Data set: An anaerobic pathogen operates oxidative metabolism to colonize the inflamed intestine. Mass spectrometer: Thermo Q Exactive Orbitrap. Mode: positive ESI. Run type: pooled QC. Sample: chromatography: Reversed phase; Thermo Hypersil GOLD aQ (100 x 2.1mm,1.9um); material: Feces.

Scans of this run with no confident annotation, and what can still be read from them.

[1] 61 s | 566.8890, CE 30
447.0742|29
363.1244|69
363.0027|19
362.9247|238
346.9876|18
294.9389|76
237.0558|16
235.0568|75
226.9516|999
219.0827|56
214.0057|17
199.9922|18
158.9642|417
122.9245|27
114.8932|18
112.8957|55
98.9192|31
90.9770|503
Reads as inorganic or metal-containing ion.

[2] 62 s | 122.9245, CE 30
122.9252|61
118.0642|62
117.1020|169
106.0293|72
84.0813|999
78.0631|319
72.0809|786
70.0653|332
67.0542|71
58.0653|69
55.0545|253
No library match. Formula: undetermined.

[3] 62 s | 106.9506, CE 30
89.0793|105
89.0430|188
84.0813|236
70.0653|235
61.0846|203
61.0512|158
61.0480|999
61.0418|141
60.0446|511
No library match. Formula: undetermined.

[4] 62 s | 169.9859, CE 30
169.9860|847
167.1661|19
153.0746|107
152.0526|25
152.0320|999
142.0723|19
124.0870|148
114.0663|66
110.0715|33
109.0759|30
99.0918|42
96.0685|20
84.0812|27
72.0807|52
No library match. Formula: undetermined. The spectrum may be mixed.

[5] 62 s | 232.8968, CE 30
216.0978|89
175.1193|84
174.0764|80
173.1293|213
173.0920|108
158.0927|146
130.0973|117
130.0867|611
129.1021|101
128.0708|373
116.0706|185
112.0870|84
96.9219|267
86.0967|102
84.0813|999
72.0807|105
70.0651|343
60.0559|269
Likely salt cluster ion: C2H2O4ClNa3K+. A better scan would help confirm this.

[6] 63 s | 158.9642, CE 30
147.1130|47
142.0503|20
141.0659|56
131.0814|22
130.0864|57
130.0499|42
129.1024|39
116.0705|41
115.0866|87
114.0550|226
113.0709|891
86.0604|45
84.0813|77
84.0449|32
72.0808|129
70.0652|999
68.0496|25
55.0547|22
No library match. Formula: undetermined.

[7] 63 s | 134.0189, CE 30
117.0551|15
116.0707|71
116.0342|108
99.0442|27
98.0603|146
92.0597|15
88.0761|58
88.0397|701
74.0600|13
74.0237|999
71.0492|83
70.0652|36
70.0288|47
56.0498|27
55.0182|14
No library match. Formula: undetermined. The spectrum may be mixed.

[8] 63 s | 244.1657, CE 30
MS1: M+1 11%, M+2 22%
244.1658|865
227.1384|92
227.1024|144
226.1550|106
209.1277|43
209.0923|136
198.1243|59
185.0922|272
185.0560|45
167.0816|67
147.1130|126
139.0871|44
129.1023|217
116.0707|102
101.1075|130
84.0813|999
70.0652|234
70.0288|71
Tentatively Lysylproline, NCCCCC(N)C(=O)N1CCCC1C(=O)O or a related isomer (C11H21N3O3, [M+H]+). Likely class: Carboxylic acids and derivatives.
Possible structures for C11H21N3O3 [M+H]+ (probability): Lysylproline, NCCCCC(N)C(=O)N1CCCC1C(=O)O (0.24) | none of these (0.76)
Peak formulas, by exact mass: m/z 70.0288 C3H4NO+ | m/z 70.0652 C4H8N+ | m/z 84.0813 C5H10N+ | m/z 101.1075 C5H13N2+ | m/z 116.0707 C5H10NO2+ | m/z 129.1023 C6H13N2O+ | m/z 139.0871 C7H11N2O+ | m/z 147.1130 C6H15N2O2+ (loss of C5H7NO) | m/z 167.0816 C8H11N2O2+ (loss of C3H11NO) | m/z 185.0922 C8H13N2O3+ (loss of C3H9N) | m/z 198.1243 C9H16N3O2+ (loss of C2H6O) | m/z 209.1277 C11H17N2O2+ (loss of H2O + NH3) | m/z 226.1550 C11H20N3O2+ (loss of H2O) | m/z 227.1384 C11H19N2O3+ (loss of NH3) | m/z 244.1658 C11H22N3O3+ (precursor)

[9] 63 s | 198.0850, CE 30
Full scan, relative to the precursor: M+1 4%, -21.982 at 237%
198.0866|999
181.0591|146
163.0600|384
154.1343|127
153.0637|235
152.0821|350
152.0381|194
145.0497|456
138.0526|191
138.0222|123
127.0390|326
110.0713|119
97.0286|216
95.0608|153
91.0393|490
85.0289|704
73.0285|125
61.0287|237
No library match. Formula: undetermined. Mass differences fit NH3 to 181.0591, CH3NO to 153.0637. By mass alone: 91.0393 C3H7O3+, 85.0289 C4H5O2+, 73.0285 C3H5O2+, 61.0287 C2H5O2+.

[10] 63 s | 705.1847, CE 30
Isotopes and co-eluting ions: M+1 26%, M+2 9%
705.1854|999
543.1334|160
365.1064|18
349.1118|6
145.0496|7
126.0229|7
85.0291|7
Ion formula probably C27H38NaO20+.
Peak formulas, by exact mass: m/z 85.0291 C4H5O2+ | m/z 145.0496 C6H9O4+ | m/z 365.1064 C12H22NaO11+ | m/z 543.1334 C21H28NaO15+ | m/z 705.1854 C27H38NaO20+ (precursor)

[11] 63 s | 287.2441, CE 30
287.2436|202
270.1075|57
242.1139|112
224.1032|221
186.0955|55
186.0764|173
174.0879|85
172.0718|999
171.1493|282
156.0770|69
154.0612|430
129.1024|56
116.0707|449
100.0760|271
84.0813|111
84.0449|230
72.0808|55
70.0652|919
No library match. Formula: undetermined. By mass alone: 171.1493 C9H19N2O+, 129.1024 C6H13N2O+, 116.0707 C5H10NO2+, 100.0760 C5H10NO+, 84.0813 C5H10N+, 84.0449 C4H6NO+, 72.0808 C4H10N+, 70.0652 C4H8N+. Commonly read as 84.0449 (glutamate or glutamine fragment), 70.0652 (proline immonium), though other structures fit. The spectrum may be mixed.

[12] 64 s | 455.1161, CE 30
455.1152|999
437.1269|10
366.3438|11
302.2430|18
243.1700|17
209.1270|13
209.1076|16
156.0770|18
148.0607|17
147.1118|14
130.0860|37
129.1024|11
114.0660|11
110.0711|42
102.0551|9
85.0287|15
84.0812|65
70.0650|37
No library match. Formula: undetermined. By mass alone: 156.0770 C6H10N3O2+, 148.0607 C5H10NO4+, 130.0860 C6H12NO2+, 129.1024 C6H13N2O+, 114.0660 C4H8N3O+, 110.0711 C5H8N3+, 102.0551 C4H8NO2+, 85.0287 C4H5O2+, 84.0812 C5H10N+, 70.0650 C4H8N+. Commonly read as 110.0711 (histidine immonium), 84.0812 (lysine or pipecolate immonium), 70.0650 (proline immonium), though other structures fit.

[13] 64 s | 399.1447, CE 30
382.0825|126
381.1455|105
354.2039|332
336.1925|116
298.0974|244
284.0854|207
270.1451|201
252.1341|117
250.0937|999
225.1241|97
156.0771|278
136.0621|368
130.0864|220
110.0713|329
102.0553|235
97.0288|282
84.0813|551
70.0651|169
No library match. Formula: undetermined. By mass alone: 156.0771 C6H10N3O2+, 136.0621 C5H6N5+, 130.0864 C6H12NO2+, 110.0713 C5H8N3+, 102.0553 C4H8NO2+, 97.0288 C5H5O2+, 84.0813 C5H10N+, 70.0651 C4H8N+. Commonly read as 136.0621 (protonated adenine), 110.0713 (histidine immonium), 84.0813 (lysine or pipecolate immonium), though other structures fit. The spectrum may be mixed.

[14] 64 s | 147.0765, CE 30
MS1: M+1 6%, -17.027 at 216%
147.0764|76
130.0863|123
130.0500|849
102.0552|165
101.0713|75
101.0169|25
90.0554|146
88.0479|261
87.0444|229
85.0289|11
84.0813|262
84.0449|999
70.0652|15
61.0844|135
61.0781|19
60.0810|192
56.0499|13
[M+H]+ of C5H10N2O3, probably Glutamine, NC(=O)CCC(N)C(=O)O. Likely class: Carboxylic acids and derivatives.
Possible structures for C5H10N2O3 [M+H]+ (probability): Glutamine, NC(=O)CCC(N)C(=O)O (0.86) | none of these (0.14)
Peak formulas, by exact mass: m/z 60.0810 C3H10N+ (loss of C2HNO3) | m/z 84.0449 C4H6NO+ (loss of CH5NO2) | m/z 87.0444 C4H7O2+ (loss of CH4N2O) | m/z 90.0554 C3H8NO2+ (loss of C2H3NO) | m/z 101.0713 C4H9N2O+ (loss of CH2O2) | m/z 102.0552 C4H8NO2+ (loss of CH3NO) | m/z 130.0500 C5H8NO3+ (loss of NH3) | m/z 147.0764 C5H11N2O3+ (precursor)

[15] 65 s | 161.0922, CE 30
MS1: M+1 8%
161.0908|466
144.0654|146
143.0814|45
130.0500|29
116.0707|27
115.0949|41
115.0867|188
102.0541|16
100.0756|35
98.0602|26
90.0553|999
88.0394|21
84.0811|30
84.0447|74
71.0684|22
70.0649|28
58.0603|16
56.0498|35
C6H13N2O3+; most likely C6H12N2O3 as [M+H]+. No structure assigned. Likely class: Carboxylic acids and derivatives. A better scan would help confirm this.
Possible structures for C6H12N2O3 [M+H]+ (probability): alanyl-L-alanine, CC(N)C(=O)NC(C)C(=O)O (0.19) | beta-Ala-Ala, CC(NC(=O)CCN)C(=O)O (0.13) | none of these (0.68)
Peak formulas, by exact mass: m/z 84.0447 C4H6NO+ (loss of C2H7NO2) | m/z 90.0553 C3H8NO2+ (loss of C3H5NO) | m/z 115.0867 C5H11N2O+ (loss of CH2O2) | m/z 143.0814 C6H11N2O2+ (loss of H2O) | m/z 144.0654 C6H10NO3+ (loss of NH3) | m/z 161.0908 C6H13N2O3+ (precursor)
